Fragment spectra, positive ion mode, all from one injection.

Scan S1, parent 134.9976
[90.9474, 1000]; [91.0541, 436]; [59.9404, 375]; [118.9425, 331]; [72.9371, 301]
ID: Likely inorganic or metal-containing ion. RT 31 s.

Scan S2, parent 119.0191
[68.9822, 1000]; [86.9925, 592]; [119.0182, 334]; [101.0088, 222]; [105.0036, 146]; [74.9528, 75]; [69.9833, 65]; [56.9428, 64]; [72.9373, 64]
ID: Reads as magnesium adduct ion (MgC2H7O4+). RT 29 s.

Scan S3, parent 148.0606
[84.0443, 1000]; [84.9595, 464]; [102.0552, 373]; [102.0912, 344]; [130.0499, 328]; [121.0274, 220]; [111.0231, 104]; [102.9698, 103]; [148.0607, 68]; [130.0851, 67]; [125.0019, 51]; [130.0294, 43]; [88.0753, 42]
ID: Likely glutamic acid, NC(CCC(=O)O)C(=O)O (C5H9NO4, [M+H]+). Likely class: Carboxylic acids and derivatives. RT 42 s.
Structure candidates for C5H9NO4 [M+H]+, most likely first: glutamic acid, NC(CCC(=O)O)C(=O)O 0.80 | other 0.20
Peak assignments: 84.0443: C4H6NO+ (loss of CH2O2 + H2O) | 102.0552: C4H8NO2+ (loss of CH2O2) | 130.0499: C5H8NO3+ (loss of H2O) | 148.0607: C5H10NO4+ (precursor)

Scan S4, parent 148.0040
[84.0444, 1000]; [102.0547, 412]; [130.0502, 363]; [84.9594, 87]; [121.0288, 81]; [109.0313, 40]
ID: Ion formula probably C2H7NNaO3S+. Another ion of the same compound would help confirm this. Some main peaks are unassigned, so the spectrum may be mixed. RT 40 s.

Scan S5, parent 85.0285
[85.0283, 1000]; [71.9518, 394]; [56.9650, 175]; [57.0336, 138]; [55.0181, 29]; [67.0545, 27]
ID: Composition C4H5O2+; not identified further. A better scan would help confirm this. RT 42 s.

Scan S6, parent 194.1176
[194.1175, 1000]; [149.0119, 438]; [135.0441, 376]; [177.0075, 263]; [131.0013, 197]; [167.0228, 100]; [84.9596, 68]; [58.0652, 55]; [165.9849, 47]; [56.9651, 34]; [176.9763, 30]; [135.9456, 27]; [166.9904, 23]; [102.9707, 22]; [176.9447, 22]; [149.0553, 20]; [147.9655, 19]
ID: Composition C11H16NO2+; not identified further. A better scan would help confirm this. RT 43 s.

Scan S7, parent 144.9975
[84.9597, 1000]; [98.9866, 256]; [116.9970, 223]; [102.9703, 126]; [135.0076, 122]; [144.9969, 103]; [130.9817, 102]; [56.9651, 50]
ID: Likely inorganic or metal-containing ion. RT 30 s.

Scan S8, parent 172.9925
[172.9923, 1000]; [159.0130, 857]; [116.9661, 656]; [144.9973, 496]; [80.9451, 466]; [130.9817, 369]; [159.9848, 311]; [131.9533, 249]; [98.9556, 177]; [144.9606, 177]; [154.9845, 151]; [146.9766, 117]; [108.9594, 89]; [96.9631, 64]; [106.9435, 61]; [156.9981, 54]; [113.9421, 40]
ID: Likely inorganic or metal-containing ion. RT 29 s.

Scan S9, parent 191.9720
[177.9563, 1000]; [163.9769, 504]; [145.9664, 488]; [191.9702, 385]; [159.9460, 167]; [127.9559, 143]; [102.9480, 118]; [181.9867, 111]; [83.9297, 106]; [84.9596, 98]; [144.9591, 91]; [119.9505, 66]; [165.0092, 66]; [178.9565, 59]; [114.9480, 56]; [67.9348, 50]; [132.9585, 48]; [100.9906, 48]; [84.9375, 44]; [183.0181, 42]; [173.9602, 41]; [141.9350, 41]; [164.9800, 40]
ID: Likely inorganic or metal-containing ion. RT 29 s.

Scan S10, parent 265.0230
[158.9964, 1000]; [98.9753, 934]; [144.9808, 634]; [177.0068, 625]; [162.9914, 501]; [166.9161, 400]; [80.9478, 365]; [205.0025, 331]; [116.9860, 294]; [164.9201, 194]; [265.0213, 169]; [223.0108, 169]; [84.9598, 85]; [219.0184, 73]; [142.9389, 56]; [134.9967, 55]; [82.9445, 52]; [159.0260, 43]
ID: Reads as calcium adduct ion (CaC7H13O8+). RT 41 s.

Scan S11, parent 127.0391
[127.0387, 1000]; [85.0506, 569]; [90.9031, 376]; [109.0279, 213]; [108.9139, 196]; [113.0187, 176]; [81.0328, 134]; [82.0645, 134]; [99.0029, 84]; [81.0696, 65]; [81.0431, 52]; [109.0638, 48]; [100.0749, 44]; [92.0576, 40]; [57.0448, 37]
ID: Ion formula probably C6H7O3+. RT 42 s.

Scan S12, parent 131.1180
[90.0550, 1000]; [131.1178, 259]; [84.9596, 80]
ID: Ion C6H15N2O+, likely [M+H]+ of C6H14N2O; structure open. Some main peaks are unassigned, so the spectrum may be mixed. RT 42 s.

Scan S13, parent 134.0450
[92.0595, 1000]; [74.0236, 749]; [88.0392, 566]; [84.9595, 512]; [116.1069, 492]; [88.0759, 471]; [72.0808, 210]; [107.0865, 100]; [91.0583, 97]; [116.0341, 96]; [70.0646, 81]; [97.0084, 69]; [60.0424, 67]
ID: Best structure, with high confidence: Aspartic acid, NC(CC(=O)O)C(=O)O (C4H7NO4, [M+H]+). RT 41 s.

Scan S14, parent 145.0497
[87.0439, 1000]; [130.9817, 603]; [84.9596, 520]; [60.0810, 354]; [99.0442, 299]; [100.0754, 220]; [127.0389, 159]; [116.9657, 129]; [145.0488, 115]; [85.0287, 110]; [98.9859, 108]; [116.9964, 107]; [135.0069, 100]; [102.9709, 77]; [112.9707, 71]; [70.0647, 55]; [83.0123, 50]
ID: Ion formula probably C6H9O4+. RT 42 s.

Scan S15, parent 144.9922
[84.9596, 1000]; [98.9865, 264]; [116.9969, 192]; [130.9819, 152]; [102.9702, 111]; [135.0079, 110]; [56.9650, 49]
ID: Likely inorganic or metal-containing ion. RT 29 s.

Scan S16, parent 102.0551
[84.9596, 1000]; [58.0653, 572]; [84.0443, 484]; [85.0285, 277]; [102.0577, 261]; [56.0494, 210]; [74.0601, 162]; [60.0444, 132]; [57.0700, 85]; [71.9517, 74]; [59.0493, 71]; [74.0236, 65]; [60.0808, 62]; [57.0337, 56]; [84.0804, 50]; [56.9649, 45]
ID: Composition C4H8NO2+; not identified further. Possibly formed in the source. RT 39 s.
Peak assignments: 56.0494: C3H6N+ (loss of CH2O2) | 57.0337: C3H5O+ (loss of CH3NO) | 58.0653: C3H8N+ (loss of CO2) | 59.0493: C3H7O+ (loss of HNCO) | 60.0444: C2H6NO+ (loss of C2H2O) | 74.0236: C2H4NO2+ (loss of C2H4) | 74.0601: C3H8NO+ (loss of CO) | 84.0443: C4H6NO+ (loss of H2O) | 85.0285: C4H5O2+ (loss of NH3)

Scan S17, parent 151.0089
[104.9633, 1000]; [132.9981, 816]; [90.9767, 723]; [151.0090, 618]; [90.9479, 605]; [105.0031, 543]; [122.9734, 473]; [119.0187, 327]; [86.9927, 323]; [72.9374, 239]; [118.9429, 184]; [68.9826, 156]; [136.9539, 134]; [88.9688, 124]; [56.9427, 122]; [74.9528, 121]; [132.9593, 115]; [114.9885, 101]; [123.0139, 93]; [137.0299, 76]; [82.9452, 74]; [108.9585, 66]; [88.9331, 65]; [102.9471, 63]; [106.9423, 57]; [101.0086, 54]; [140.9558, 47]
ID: Likely inorganic or metal-containing ion. RT 33 s.

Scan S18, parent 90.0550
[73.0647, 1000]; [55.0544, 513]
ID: Ion formula probably C3H8NO2+. Some main peaks are unassigned, so the spectrum may be mixed. RT 43 s.

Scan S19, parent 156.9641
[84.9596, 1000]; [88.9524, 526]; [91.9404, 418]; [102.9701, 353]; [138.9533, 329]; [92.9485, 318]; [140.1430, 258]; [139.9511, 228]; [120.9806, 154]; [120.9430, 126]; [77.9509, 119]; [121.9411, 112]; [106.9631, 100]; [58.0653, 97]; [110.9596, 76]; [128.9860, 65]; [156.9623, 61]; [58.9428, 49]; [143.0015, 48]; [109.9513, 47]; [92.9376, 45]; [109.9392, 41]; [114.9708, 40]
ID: Likely inorganic or metal-containing ion. RT 30 s.

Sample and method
Organism: Mus musculus
Instrument: Q Exactive HF
Sample metadata: material: pancreatic islets
Study: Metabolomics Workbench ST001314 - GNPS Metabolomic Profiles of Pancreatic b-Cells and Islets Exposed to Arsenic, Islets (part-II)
